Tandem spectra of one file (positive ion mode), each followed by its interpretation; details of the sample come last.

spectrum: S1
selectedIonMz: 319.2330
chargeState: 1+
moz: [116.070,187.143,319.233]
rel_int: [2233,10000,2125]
ion: ["C5H10NO2+","C9H19N2O2+","precursor"]
-> C14H31N4O4+; most likely C14H30N4O4 as [M+H]+. No structure assigned. Confidence 0.86. Eluted at 6.0 min.
Candidates for C14H30N4O4 [M+H]+, with the chance of each: COC(=O)NCCCNCCCCNCCCNC(=O)OC (in silico) 0.20 | other 0.80

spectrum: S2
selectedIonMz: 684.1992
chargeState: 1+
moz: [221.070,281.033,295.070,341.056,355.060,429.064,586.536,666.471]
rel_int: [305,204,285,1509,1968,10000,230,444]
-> Likely siloxane background ion. A better scan would help confirm this. Confidence 0.93. Eluted at 6.9 min.

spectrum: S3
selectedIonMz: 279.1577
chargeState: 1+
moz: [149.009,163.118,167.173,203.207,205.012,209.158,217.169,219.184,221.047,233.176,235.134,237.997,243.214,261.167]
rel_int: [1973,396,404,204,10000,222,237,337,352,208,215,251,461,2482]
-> Composition C16H23O4+; not identified further. A better scan would help confirm this. Much of the strong signal is not assigned to this ion. Eluted at 6.3 min.

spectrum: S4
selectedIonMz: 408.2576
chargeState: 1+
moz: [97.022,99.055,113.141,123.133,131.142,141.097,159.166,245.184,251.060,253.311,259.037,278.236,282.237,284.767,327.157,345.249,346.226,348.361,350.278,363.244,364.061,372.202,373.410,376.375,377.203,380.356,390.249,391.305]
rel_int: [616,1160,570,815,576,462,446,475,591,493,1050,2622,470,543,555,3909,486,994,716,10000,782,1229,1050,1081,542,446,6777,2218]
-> Precursor loses H2O to 390.249. Low-mass fragments fit 131.142 C8H19O+, 99.055 C4H7N2O+. Eluted at 6.1 min.

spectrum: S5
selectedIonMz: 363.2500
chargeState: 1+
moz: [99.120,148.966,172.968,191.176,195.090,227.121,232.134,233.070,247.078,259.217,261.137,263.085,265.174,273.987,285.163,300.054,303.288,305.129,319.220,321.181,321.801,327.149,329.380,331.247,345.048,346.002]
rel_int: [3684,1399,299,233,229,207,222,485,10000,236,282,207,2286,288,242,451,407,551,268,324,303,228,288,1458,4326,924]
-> Best ion formula, uncertain: C22H35O4+. A better scan would help confirm this. Much of the strong signal is not assigned to this ion. Eluted at 5.8 min.

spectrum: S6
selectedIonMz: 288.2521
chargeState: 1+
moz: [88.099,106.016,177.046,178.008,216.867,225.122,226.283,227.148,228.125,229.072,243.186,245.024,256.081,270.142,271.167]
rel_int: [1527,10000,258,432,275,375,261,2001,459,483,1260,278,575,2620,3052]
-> Best ion formula, uncertain: C16H34NO3+. Much of the strong signal is not assigned to this ion. Eluted at 5.9 min.

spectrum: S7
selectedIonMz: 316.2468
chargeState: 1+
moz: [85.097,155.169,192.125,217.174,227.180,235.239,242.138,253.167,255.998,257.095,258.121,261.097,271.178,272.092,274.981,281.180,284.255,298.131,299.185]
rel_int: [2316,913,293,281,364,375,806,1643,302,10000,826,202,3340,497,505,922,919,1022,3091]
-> Best ion formula, uncertain: C17H34NO4+. Much of the strong signal is not assigned to this ion. Eluted at 5.4 min.

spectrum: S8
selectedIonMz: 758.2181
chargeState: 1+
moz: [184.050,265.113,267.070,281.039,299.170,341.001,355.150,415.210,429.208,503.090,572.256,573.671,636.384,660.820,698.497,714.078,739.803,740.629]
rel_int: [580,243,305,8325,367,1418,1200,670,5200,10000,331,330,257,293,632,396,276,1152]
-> Likely siloxane background ion. A better scan would help confirm this. Confidence 0.93. Eluted at 5.8 min.

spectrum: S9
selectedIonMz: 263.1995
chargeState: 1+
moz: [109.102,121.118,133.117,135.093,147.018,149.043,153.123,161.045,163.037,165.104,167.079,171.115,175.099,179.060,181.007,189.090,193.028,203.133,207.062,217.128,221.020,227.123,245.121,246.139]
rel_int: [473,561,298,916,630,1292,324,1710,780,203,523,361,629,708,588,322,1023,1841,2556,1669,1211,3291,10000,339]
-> Composition C17H27O2+; not identified further. A better scan would help confirm this. Much of the strong signal is not assigned to this ion. Eluted at 6.5 min.

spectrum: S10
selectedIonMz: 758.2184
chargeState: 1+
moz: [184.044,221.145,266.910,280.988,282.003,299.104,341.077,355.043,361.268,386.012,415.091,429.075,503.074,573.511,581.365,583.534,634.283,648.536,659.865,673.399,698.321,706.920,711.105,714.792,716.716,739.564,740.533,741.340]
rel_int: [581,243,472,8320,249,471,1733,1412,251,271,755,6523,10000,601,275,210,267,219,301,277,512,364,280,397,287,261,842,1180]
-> Likely siloxane background ion. A better scan would help confirm this. Confidence 0.93. Eluted at 7.0 min.

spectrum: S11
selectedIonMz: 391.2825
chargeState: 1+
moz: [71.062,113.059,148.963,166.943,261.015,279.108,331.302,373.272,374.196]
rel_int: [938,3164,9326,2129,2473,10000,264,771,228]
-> Best ion formula, uncertain: C24H39O4+. Much of the strong signal is not assigned to this ion. Eluted at 6.6 min.

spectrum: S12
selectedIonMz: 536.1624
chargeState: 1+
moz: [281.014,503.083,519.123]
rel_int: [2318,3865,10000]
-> Likely siloxane background ion. A better scan would help confirm this. Confidence 0.93. Eluted at 6.6 min.

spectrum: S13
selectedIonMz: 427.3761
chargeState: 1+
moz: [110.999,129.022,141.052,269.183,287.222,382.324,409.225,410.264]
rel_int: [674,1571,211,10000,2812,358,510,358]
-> Composition C26H51O4+; not identified further. A better scan would help confirm this. Much of the strong signal is not assigned to this ion. Eluted at 6.8 min.

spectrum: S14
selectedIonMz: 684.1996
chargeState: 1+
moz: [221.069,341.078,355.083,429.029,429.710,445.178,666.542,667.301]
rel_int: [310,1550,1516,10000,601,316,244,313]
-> Likely siloxane background ion. A better scan would help confirm this. Confidence 0.93. Eluted at 5.9 min.

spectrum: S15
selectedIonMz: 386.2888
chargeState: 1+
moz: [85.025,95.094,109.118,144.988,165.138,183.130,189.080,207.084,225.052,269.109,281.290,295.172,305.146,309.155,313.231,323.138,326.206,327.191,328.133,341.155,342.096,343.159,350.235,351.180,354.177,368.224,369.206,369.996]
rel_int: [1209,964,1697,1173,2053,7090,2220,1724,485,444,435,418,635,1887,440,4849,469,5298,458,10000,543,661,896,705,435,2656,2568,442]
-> Best ion formula, uncertain: C21H40NO5+. A better scan would help confirm this. Much of the strong signal is not assigned to this ion. Eluted at 6.2 min.

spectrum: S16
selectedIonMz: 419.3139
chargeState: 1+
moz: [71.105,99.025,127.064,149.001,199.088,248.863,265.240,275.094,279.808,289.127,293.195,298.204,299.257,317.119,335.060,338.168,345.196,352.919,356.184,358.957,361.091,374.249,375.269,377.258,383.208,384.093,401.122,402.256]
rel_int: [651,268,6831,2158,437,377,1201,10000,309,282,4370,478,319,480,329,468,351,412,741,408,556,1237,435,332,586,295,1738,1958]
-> Best ion formula, uncertain: C26H43O4+. A better scan would help confirm this. Much of the strong signal is not assigned to this ion. Eluted at 6.2 min.

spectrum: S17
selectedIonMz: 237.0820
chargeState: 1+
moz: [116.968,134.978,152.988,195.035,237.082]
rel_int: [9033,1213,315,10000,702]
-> Likely calcium adduct ion: CaC8H21O3S+. Confidence 0.93. Eluted at 6.1 min.

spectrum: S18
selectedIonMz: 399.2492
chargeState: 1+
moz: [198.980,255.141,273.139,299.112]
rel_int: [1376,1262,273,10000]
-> Composition C18H40O7P+; not identified further. A better scan would help confirm this. Much of the strong signal is not assigned to this ion. Eluted at 6.4 min.

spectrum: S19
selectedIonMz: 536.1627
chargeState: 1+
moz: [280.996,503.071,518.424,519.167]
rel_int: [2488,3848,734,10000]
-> Likely siloxane background ion. A better scan would help confirm this. Confidence 0.93. Eluted at 5.6 min.

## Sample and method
Species: Mus musculus
Mass spectrometer: LTQ Orbitrap Velos
Time: 1 days
Material: lung
Method: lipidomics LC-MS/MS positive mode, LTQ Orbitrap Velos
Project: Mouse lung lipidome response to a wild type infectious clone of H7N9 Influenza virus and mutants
